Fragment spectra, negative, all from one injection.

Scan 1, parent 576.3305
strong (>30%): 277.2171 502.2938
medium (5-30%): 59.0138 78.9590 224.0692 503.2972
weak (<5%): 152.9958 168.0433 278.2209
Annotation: Tentative composition C28H51NO9P-. Collision energy 27.5.

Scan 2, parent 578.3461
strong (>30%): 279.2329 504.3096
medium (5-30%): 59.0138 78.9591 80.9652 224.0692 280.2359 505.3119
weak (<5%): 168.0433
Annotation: A weak lead: LPC 18:2, C26H50NO7P, [M+CH3COO]-. Collision energy 27.5.
Peak assignments: 59.0138: C2H3O2-; 78.9591: O3P-; 224.0692: C7H15NO5P-; 279.2329: C18H31O2-; 504.3096: C25H47NO7P- (C3H6O2 lost)

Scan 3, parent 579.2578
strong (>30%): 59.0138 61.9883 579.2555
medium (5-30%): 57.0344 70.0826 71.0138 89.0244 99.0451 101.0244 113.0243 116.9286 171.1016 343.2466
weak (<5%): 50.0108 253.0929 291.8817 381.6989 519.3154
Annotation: Small ions: 113.0243 C5H5O3-, 101.0244 C4H5O3-, 99.0451 C5H7O2-, 89.0244 C3H5O3-, 71.0138 C3H3O2-, 59.0138 C2H3O2-, 57.0344 C3H5O-. Collision energy 27.5.

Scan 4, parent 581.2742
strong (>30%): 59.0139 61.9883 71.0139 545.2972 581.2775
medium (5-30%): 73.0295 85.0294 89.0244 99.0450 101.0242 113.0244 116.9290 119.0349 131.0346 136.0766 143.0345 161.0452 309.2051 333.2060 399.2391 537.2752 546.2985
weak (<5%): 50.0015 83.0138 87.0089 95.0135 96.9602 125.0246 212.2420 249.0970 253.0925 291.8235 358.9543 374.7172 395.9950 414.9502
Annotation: Small ions: 113.0244 C5H5O3-, 101.0242 C4H5O3-, 99.0450 C5H7O2-, 89.0244 C3H5O3-, 85.0294 C4H5O2-, 73.0295 C3H5O2-, 71.0139 C3H3O2-, 59.0139 C2H3O2-. Possible markers: 113.0244 (hexuronic acid or hexose fragment), 89.0244 (lactate). Collision energy 27.5.

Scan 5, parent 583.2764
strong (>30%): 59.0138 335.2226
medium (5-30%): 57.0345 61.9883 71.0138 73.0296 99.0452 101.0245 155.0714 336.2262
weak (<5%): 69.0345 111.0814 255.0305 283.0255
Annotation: The ion is C29H43O12-. Collision energy 27.5.

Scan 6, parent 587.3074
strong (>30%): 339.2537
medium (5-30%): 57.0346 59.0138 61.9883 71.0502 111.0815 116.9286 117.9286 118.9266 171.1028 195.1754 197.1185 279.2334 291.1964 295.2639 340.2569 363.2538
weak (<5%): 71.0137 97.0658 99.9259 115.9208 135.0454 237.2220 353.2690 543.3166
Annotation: C29H47O12-; most likely C29H48O12 as [M-H]-. No structure assigned. Collision energy 27.5.

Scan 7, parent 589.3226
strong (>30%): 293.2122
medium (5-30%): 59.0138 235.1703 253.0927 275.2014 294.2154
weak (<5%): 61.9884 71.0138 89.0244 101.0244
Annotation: The ion is C29H49O12-. Collision energy 27.5.

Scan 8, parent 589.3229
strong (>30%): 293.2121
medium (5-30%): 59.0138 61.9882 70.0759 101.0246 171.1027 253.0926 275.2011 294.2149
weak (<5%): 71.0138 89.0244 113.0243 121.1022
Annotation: The ion is C29H49O12-. Collision energy 27.5.

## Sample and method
Species named by the depositors: Sedum alfredii
Acquired on: Q Exactive
Dataset: Reference metabolome of Sedum alfredii, several tissues, redundant spectra removed
